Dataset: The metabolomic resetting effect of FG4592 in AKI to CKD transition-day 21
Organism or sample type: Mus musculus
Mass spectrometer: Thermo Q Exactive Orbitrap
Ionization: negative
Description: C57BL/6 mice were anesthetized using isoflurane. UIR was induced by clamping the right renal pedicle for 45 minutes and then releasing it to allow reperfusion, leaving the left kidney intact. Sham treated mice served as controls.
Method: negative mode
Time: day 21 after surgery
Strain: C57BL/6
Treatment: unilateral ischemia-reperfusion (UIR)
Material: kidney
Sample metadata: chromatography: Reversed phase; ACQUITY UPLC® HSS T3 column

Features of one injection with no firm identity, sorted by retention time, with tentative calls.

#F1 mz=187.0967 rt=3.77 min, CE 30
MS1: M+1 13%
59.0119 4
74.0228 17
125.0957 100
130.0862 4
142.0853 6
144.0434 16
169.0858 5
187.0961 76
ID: Ion C9H15O4-, likely [M-H]- of C9H16O4; structure open. This scan alone may not settle the call. (p = 0.88).
Ranked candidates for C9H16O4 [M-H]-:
- Azelaic acid, O=C(O)CCCCCCCC(=O)O: 0.40
- other: 0.60
Assigned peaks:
- m/z 125.0957 C8H13O- (CH2O3 lost)
- m/z 169.0858 C9H13O3- (H2O lost)
- m/z 187.0961 C9H15O4- precursor

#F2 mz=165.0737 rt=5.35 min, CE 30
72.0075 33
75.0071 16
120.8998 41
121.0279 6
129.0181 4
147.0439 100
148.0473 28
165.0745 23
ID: [M-H]- of C9H11NO2, probably Phenylalanine, NC(Cc1ccccc1)C(=O)O. The selected precursor is its M+1 isotope peak. (p = 0.89) The spectrum may be mixed.

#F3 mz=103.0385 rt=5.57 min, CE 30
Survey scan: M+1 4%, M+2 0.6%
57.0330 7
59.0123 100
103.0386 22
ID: By mass alone: 59.0123 C2H3O2-, 57.0330 C3H5O-.

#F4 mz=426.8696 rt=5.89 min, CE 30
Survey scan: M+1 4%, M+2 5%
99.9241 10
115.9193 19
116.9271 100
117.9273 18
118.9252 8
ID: Likely inorganic or metal-containing ion. (p = 0.65)

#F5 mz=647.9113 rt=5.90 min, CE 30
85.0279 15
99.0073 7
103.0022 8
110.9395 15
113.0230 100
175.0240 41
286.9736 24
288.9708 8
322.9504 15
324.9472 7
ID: By mass alone: 113.0230 C5H5O3-, 103.0022 C3H3O4-. Possible markers: 113.0230 (hexuronic acid or hexose fragment).

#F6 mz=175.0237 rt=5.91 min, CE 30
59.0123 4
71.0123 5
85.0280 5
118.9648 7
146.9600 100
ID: The ion is C6H7O6-. This ion alone may not settle the call. Much of the strong signal is not assigned to this ion. The spectrum may be mixed.

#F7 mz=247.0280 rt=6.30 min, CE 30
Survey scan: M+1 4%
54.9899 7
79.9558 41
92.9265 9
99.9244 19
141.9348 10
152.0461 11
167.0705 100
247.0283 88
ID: Neutral losses: SO3 to 167.0705. Tentative formulas, best first: C9H11O6S- (score 0.12, explains 60%).

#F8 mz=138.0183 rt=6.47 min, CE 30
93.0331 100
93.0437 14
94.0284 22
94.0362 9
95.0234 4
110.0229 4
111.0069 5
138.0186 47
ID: Ion C6H4NO3-, likely [M-H]- of C6H5NO3; structure open.

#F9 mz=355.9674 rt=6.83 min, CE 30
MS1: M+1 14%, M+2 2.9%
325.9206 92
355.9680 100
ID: Likely inorganic or metal-containing ion. (p = 0.65)

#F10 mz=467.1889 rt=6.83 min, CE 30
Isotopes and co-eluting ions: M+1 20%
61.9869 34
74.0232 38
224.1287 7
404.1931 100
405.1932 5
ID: By mass alone: 74.0232 C2H4NO2-. Possible markers: 74.0232 (glycinate). Tentative formulas, best first: C17H32N4O9P- (score 0.16, explains 77%).

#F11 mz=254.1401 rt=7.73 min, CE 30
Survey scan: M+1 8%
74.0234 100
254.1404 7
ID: By mass alone: 74.0234 C2H4NO2-. Possible markers: 74.0234 (glycinate). Tentative formulas, best first: C13H20NO4- (score 0.50, explains 76%).

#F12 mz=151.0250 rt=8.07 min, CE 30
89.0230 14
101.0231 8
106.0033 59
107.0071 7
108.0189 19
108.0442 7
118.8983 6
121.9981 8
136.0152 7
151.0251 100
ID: Neutral losses: HNCO to 108.0189, CH3NO to 106.0033. Tentative formulas, best first: C5H3N4O2- (score 0.90, explains 69%). Assuming C5H3N4O2-: fragment formulas: 121.9981 C4N3O2-, 108.0189 C4H2N3O-, 106.0033 C4N3O-. The spectrum may be mixed.

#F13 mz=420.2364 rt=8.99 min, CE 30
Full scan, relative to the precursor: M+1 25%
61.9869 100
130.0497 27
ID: Tentative composition C23H34NO6-. (p = 0.62).
Assigned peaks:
- m/z 130.0497 C5H8NO3-

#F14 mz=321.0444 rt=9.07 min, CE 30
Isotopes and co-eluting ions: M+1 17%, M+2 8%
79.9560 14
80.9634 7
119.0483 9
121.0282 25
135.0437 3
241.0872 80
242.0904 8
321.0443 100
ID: Neutral losses: SO3 to 241.0872. Tentative formulas, best first: C12H17O6S2- (score 0.19, explains 82%).

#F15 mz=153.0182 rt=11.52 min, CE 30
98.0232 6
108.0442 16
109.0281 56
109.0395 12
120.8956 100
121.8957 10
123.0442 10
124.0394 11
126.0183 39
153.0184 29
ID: Ion C7H5O4-, likely [M-H]- of C7H6O4; structure open. Much of the strong signal is not assigned to this ion. The spectrum may be mixed.

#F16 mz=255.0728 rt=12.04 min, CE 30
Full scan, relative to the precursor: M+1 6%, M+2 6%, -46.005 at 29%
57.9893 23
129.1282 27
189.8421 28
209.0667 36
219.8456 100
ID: Neutral losses: CH2O2 to 209.0667.

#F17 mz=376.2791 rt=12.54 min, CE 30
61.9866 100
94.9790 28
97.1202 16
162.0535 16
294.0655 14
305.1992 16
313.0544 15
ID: Tentative formulas, best first: C18H38N3O5- (score 0.12, explains 40%).

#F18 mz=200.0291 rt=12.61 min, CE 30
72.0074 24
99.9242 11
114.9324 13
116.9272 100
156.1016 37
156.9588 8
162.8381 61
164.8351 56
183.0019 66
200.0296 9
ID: Likely inorganic or metal-containing ion. (p = 0.65)

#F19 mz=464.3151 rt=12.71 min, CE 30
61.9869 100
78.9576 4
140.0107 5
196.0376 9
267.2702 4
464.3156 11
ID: Tentative composition C23H47NO6P-. (p = 0.63) The spectrum may be mixed.
Assigned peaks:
- m/z 78.9576 O3P-
- m/z 140.0107 C2H7NO4P-
- m/z 464.3156 C23H47NO6P- precursor

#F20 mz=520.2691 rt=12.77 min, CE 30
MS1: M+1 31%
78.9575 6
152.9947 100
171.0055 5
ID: Tentatively the lipid LPS 18:2 (C24H44NO9P, [M-H]-). (p = 0.52).
Assigned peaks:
- m/z 78.9575 O3P-
- m/z 152.9947 C3H6O5P-
- m/z 171.0055 C3H8O6P-

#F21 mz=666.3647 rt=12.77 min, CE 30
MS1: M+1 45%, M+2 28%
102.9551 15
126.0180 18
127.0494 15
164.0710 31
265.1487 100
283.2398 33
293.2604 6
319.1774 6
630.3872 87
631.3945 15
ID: Neutral losses: HCl to 630.3872.

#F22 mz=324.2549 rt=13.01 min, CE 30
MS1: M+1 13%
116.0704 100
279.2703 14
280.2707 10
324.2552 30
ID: By mass alone: 116.0704 C5H10NO2-. Tentative formulas, best first: C19H34NO3- (score 0.30, explains 51%).

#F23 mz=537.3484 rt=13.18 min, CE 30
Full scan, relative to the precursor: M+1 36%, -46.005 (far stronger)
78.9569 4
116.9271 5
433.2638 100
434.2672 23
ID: Tentative formulas, best first: C29H49N2O7- (score 0.11, explains 73%).

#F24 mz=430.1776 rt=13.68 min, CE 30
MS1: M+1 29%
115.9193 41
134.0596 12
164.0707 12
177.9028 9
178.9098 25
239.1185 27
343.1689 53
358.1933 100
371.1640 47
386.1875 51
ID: Neutral losses: CO2 to 386.1875. Tentative formulas, best first: C23H29NO5P- (score 0.40, explains 68%); C22H28N3O4S- (score 0.21, explains 68%).
